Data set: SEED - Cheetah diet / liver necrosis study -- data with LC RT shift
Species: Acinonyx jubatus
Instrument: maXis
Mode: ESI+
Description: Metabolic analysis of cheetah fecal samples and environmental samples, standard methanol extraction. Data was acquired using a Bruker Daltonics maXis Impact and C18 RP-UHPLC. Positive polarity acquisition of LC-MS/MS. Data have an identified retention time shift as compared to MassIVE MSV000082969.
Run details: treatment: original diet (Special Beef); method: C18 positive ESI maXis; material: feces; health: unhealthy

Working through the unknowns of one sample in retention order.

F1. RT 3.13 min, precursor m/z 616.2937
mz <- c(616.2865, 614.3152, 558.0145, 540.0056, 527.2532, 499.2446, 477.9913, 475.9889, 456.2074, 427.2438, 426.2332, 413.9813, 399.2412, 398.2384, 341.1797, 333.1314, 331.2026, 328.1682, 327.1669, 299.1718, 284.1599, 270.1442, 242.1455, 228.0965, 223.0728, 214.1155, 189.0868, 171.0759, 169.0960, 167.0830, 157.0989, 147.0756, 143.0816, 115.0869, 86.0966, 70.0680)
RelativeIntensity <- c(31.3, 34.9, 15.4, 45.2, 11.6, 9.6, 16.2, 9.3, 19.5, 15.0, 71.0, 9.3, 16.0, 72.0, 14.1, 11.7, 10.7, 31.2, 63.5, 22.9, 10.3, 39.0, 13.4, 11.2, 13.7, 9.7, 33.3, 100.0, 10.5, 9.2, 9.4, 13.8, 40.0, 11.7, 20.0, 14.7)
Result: Fragments with one fitting formula: 115.0869 C5H11N2O+, 86.0966 C5H12N+. Possible markers: 86.0966 (leucine or isoleucine immonium).

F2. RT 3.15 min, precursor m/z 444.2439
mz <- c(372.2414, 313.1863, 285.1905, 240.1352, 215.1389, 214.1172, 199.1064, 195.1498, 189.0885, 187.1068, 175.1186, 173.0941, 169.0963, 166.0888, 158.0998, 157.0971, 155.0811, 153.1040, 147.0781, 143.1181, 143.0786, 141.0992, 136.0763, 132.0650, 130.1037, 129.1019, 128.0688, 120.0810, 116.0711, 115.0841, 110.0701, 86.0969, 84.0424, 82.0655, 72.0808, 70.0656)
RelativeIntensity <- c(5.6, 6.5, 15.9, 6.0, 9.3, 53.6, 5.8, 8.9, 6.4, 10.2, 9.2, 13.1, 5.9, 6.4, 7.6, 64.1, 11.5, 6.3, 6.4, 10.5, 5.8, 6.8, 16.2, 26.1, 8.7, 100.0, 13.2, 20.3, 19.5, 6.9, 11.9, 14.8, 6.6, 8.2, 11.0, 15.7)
annotation <- c(NA, "C14H25N4O4+", "C13H25N4O3+", NA, "C10H19N2O3+", "C9H16N3O3+", "C9H15N2O3+", "C11H19N2O+", NA, "C8H15N2O3+", "C6H15N4O2+", "C12H13O+", "C8H13N2O2+", NA, NA, "C7H13N2O2+", "C7H11N2O2+", NA, NA, "C7H15N2O+", NA, NA, "C8H10NO+", "C5H10NO3+", NA, "C6H13N2O+", "C6H10NO2+", "C8H10N+", "C5H10NO2+", NA, "C5H8N3+", "C5H12N+", NA, "C5H8N+", "C4H10N+", "C4H8N+")
Result: Ion C19H34N5O7+, likely [M+H]+ of C19H33N5O7; structure open. A better scan would help confirm this. (p = 0.79).
Possible structures for C19H33N5O7 [M+H]+ (probability): 0.10 CC(C)C(NC(=O)CN)C(=O)NCC(=O)NC(C(=O)N1CC(O)CC1C(=O)O)C(C)C (in silico); 0.90 something else

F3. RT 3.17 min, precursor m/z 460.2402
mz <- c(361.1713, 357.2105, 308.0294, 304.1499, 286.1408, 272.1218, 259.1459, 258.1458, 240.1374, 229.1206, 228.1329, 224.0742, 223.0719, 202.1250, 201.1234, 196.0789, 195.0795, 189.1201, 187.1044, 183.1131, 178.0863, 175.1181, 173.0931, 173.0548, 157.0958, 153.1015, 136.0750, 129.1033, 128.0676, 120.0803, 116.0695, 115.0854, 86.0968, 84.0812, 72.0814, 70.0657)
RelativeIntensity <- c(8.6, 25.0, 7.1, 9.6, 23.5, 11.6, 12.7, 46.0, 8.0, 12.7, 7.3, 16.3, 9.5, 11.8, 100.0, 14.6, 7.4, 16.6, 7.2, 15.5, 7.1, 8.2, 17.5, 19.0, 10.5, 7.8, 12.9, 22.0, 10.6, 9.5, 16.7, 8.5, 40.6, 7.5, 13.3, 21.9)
annotation <- c("C14H25N4O7+", "C16H29N4O5+", NA, NA, NA, "C11H18N3O5+", NA, NA, "C16H18NO+", "C15H17O2+", "C10H18N3O3+", NA, NA, NA, "C9H17N2O3+", NA, "C14H11O+", NA, NA, "C9H15N2O2+", "C10H12NO2+", "C6H15N4O2+", NA, "C6H9N2O4+", "C7H13N2O2+", "C8H13N2O+", "C8H10NO+", NA, NA, "C8H10N+", "C5H10NO2+", "C5H11N2O+", "C5H12N+", "C5H10N+", "C4H10N+", "C4H8N+")
Result: Best ion formula, uncertain: C19H34N5O8+. (p = 0.69)

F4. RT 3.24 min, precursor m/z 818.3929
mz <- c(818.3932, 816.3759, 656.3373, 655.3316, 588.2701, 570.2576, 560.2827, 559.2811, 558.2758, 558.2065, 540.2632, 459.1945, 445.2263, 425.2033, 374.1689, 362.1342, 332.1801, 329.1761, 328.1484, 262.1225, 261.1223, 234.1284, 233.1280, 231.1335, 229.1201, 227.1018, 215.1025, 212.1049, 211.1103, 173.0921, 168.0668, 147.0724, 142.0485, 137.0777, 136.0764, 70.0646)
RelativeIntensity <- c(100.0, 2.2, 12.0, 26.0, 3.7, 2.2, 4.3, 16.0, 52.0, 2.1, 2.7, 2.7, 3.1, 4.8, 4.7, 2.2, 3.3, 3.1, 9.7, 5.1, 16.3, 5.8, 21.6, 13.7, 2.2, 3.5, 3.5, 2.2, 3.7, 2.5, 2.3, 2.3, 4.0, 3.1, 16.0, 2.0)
annotation <- c("C38H56N7O13+ precursor", NA, NA, NA, NA, NA, NA, NA, NA, NA, NA, NA, NA, NA, NA, NA, NA, NA, NA, NA, "C14H17N2O3+", NA, "C13H17N2O2+", NA, NA, NA, NA, "C14H14NO+", "C15H15O+", "C7H13N2O3+", NA, NA, "C6H8NO3+", NA, "C8H10NO+", NA)
Result: Best ion formula, uncertain: C38H56N7O13+. (p = 0.64)

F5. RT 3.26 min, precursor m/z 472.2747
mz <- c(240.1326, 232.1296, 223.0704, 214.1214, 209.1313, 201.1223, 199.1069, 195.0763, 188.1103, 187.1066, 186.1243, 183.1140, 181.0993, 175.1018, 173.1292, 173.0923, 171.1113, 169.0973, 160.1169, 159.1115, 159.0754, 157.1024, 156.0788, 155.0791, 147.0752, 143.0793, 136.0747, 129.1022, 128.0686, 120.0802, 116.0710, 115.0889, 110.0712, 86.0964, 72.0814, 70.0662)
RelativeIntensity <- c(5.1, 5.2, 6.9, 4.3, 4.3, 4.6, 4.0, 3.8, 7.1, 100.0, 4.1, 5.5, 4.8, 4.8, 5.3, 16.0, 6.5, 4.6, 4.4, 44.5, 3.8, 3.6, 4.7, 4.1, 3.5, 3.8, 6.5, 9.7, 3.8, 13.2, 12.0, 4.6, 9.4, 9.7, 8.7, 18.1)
annotation <- c("C11H18N3O3+", NA, "C10H11N2O4+", "C14H16NO+", "C16H17+", "C9H17N2O3+", NA, NA, NA, "C8H15N2O3+", NA, "C14H15+", "C14H13+", NA, "C8H17N2O2+", "C7H13N2O3+", "C8H15N2O2+", "C8H13N2O2+", NA, "C7H15N2O2+", NA, NA, "C11H10N+", NA, NA, NA, "C8H10NO+", "C6H13N2O+", NA, "C8H10N+", "C5H10NO2+", NA, "C5H8N3+", "C5H12N+", "C4H10N+", "C4H8N+")
Result: Ion C21H38N5O7+, likely [M+H]+ of C21H37N5O7; structure open. Class: Polypeptides. A better scan would help confirm this. (p = 0.87)

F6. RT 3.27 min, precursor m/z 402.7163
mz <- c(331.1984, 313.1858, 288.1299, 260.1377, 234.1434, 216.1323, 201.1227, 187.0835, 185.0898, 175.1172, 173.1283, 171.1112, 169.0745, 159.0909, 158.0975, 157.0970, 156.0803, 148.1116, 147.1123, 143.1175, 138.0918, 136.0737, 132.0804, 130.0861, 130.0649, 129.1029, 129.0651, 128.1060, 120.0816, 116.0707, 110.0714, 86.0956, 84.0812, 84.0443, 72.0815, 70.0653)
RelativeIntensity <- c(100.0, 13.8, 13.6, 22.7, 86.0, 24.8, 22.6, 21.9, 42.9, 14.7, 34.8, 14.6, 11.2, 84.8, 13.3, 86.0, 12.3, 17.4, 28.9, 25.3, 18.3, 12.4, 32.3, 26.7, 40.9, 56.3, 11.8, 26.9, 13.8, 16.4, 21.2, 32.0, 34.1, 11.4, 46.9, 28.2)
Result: Fragments with one fitting formula: 132.0804 C9H10N+, 116.0707 C5H10NO2+, 86.0956 C5H12N+, 84.0812 C5H10N+, 72.0815 C4H10N+, 70.0653 C4H8N+. Possible markers: 86.0956 (leucine or isoleucine immonium), 84.0812 (lysine or pipecolate immonium), 70.0653 (proline immonium).

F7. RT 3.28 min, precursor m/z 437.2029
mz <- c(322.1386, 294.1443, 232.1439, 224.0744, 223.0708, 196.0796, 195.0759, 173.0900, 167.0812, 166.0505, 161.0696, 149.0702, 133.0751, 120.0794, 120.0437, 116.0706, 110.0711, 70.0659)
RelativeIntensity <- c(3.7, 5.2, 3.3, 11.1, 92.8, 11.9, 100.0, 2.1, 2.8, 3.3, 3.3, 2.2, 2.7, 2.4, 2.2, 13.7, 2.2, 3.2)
annotation <- c(NA, NA, NA, NA, "C10H11N2O4+", NA, "C9H11N2O3+", NA, NA, NA, NA, NA, NA, NA, NA, "C5H10NO2+", NA, NA)
Result: Best ion formula, uncertain: C20H29N4O7+. (p = 0.58)

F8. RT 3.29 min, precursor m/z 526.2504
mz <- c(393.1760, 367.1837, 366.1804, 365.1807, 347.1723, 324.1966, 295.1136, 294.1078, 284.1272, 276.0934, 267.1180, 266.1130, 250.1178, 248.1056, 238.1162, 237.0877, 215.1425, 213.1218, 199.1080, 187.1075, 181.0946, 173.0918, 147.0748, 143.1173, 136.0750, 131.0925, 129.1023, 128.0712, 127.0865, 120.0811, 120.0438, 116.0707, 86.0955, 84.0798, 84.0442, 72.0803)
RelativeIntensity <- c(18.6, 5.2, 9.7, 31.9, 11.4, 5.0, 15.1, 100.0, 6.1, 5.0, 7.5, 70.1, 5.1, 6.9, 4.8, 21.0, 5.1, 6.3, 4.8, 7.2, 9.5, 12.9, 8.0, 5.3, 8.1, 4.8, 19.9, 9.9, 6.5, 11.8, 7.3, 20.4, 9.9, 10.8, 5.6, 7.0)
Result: Fragments with one fitting formula: 116.0707 C5H10NO2+, 86.0955 C5H12N+, 84.0798 C5H10N+, 72.0803 C4H10N+.

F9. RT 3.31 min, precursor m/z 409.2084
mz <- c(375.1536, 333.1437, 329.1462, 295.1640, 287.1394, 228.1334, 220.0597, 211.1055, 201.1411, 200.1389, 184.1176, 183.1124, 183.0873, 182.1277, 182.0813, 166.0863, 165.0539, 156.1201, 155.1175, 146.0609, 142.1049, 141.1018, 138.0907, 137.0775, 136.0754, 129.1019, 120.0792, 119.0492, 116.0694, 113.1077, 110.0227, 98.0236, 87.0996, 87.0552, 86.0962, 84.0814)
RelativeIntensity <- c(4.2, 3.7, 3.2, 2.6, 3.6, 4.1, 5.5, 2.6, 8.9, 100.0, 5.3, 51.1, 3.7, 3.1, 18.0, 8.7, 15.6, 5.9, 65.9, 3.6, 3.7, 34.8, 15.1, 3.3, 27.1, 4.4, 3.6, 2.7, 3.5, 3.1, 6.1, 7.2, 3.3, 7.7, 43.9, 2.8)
annotation <- c(NA, NA, NA, NA, NA, "C10H18N3O3+", "C11H10NO4+", NA, NA, "C9H18N3O2+", NA, "C9H15N2O2+", NA, NA, "C9H12NO3+", "C9H12NO2+", "C9H9O3+", NA, "C8H15N2O+", NA, NA, "C7H13N2O+", "C8H12NO+", NA, "C8H10NO+", "C6H13N2O+", NA, NA, NA, NA, "C5H4NO2+", "C4H4NO2+", NA, "C3H7N2O+", "C5H12N+", NA)
Result: Tentatively Asn-Leu-Tyr, CC(C)CC(NC(=O)C(N)CC(N)=O)C(=O)NC(Cc1ccc(O)cc1)C(=O)O or a related isomer (C19H28N4O6, [M+H]+). Class: Polypeptides. (p = 0.52).
Possible structures for C19H28N4O6 [M+H]+ (probability): 0.42 Asn-Leu-Tyr, CC(C)CC(NC(=O)C(N)CC(N)=O)C(=O)NC(Cc1ccc(O)cc1)C(=O)O; 0.10 Asn-Ile-Tyr, CCC(C)C(NC(=O)C(N)CC(N)=O)C(=O)NC(Cc1ccc(O)cc1)C(=O)O; 0.48 something else

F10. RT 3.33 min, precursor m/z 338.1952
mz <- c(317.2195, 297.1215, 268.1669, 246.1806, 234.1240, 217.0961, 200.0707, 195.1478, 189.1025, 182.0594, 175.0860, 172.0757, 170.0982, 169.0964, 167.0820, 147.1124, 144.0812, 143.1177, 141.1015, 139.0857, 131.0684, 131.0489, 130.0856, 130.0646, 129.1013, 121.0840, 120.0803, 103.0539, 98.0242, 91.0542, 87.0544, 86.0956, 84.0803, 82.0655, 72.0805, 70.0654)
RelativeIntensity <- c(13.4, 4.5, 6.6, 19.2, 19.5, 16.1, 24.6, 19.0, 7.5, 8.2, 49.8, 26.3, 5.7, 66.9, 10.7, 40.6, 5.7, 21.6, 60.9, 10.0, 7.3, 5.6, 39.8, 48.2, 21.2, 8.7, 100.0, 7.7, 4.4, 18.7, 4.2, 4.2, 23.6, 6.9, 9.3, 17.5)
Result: Fragments with one fitting formula: 84.0803 C5H10N+, 82.0655 C5H8N+, 72.0805 C4H10N+, 70.0654 C4H8N+. Possible markers: 84.0803 (lysine or pipecolate immonium), 70.0654 (proline immonium).

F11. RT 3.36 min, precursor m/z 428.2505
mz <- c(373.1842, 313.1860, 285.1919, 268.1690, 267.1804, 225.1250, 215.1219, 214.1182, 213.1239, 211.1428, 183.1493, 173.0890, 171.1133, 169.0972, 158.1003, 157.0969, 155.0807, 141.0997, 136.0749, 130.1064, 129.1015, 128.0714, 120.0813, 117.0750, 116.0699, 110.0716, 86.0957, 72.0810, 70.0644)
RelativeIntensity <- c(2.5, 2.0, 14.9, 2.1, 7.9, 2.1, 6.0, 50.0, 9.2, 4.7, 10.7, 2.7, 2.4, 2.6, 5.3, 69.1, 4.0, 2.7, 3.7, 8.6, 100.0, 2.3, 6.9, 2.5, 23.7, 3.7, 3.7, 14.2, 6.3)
annotation <- c(NA, NA, NA, NA, NA, NA, NA, "C9H16N3O3+", NA, "C11H19N2O2+", "C10H19N2O+", NA, NA, NA, NA, "C7H13N2O2+", "C7H11N2O2+", NA, NA, NA, "C6H13N2O+", NA, "C8H10N+", NA, "C5H10NO2+", NA, NA, "C4H10N+", "C4H8N+")
Result: Tentatively CC(C)C(NC(=O)CN)C(=O)NCC(=O)NC(C(=O)N1CCCC1C(=O)O)C(C)C or a related isomer (C19H33N5O6, [M+H]+). Class: Polypeptides. (p = 0.60).
Possible structures for C19H33N5O6 [M+H]+ (probability): 0.60 CC(C)C(NC(=O)CN)C(=O)NCC(=O)NC(C(=O)N1CCCC1C(=O)O)C(C)C; 0.40 something else

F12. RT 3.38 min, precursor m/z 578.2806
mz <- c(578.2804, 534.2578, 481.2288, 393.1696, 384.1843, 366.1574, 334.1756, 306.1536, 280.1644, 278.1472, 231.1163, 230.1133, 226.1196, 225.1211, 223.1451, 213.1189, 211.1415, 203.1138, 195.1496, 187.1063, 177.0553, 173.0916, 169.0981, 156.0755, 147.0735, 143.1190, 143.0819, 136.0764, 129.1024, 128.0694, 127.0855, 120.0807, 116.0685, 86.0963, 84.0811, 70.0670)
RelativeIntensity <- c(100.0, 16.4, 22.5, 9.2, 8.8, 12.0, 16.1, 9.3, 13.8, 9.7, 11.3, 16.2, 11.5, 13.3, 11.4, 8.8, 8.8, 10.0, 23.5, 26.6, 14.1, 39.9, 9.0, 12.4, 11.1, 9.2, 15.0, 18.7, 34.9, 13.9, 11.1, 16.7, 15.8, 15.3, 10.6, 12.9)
annotation <- c("C27H40N5O9+ precursor", "C25H36N5O8+", "C22H33N4O8+", NA, "C16H26N5O6+", "C12H24N5O8+", NA, NA, NA, NA, "C18H15+", NA, NA, "C11H17N2O3+", NA, "C5H17N4O5+", "C11H19N2O2+", "C7H15N4O3+", "C11H19N2O+", "C8H15N2O3+", "C10H9O3+", "C7H13N2O3+", "C13H13+", "C6H10N3O2+", NA, NA, "C6H11N2O2+", "C8H10NO+", "C6H13N2O+", "C6H10NO2+", "C6H11N2O+", "C8H10N+", NA, "C5H12N+", "C5H10N+", NA)
Result: Ion C27H40N5O9+, likely [M+H]+ of C27H39N5O9; structure open. Class: Polypeptides. A better scan would help confirm this. (p = 0.92).
Possible structures for C27H39N5O9 [M+H]+ (probability): 0.10 CC(C)CC(NC(=O)C(Cc1ccccc1)NC(=O)C(N)CC(=O)O)C(=O)N1CCCC1C(=O)NC(CO)C(=O)O (in silico); 0.06 CCC(C)C(NC(=O)C(Cc1ccccc1)NC(=O)C(N)CC(=O)O)C(=O)N1CCCC1C(=O)NC(CO)C(=O)O (in silico); 0.84 something else

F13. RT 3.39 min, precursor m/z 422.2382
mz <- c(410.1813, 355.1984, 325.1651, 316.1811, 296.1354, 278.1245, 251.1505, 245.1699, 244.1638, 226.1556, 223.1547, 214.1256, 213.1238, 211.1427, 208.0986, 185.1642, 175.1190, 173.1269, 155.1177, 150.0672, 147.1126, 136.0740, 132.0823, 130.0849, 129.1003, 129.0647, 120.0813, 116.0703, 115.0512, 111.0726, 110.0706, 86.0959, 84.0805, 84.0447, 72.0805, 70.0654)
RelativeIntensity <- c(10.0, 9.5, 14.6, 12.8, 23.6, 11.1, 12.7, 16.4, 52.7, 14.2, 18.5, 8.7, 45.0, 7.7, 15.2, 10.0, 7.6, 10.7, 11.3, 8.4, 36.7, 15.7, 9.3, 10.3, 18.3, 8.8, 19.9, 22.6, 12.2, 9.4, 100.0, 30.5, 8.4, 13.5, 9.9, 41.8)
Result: Fragments with one fitting formula: 116.0703 C5H10NO2+, 86.0959 C5H12N+, 84.0805 C5H10N+, 84.0447 C4H6NO+, 72.0805 C4H10N+, 70.0654 C4H8N+. Possible markers: 86.0959 (leucine or isoleucine immonium), 70.0654 (proline immonium).

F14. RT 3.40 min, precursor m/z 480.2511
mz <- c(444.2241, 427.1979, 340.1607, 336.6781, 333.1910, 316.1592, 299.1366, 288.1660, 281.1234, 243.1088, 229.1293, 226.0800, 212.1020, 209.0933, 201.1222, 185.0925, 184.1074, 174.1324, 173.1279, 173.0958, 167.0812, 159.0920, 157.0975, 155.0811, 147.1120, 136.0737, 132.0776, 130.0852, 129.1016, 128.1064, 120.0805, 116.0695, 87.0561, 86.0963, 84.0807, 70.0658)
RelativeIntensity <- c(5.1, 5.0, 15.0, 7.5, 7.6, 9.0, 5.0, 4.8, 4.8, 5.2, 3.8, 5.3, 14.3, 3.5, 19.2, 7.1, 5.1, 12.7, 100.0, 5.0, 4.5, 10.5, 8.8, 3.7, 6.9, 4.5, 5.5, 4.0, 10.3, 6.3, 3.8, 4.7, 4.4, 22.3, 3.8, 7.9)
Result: Fragments with one fitting formula: 86.0963 C5H12N+, 70.0658 C4H8N+. Possible markers: 86.0963 (leucine or isoleucine immonium).

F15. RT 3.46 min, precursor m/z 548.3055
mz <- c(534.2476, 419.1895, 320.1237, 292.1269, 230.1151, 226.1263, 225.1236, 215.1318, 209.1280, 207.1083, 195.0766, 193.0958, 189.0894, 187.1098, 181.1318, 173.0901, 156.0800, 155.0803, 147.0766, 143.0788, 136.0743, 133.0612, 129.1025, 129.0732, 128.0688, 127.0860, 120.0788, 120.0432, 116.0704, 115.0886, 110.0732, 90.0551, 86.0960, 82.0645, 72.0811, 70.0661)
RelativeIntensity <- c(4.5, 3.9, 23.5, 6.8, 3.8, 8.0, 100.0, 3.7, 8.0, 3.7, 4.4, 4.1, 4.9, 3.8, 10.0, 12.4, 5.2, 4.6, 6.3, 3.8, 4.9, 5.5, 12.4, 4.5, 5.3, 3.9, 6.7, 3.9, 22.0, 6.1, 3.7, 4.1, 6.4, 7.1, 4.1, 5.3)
annotation <- c(NA, NA, "C15H18N3O5+", "C14H18N3O4+", NA, NA, NA, NA, "C11H17N2O2+", NA, "C9H11N2O3+", "C10H13N2O2+", "C12H13O2+", NA, "C10H17N2O+", "C7H13N2O3+", "C11H10N+", "C7H11N2O2+", "C5H11N2O3+", NA, "C8H10NO+", "C4H9N2O3+", "C6H13N2O+", NA, "C6H10NO2+", NA, "C8H10N+", NA, "C5H10NO2+", NA, NA, "C3H8NO2+", "C5H12N+", "C5H8N+", "C4H10N+", "C4H8N+")
Result: Best ion formula, uncertain: C27H42N5O7+. A better scan would help confirm this. (p = 0.62)
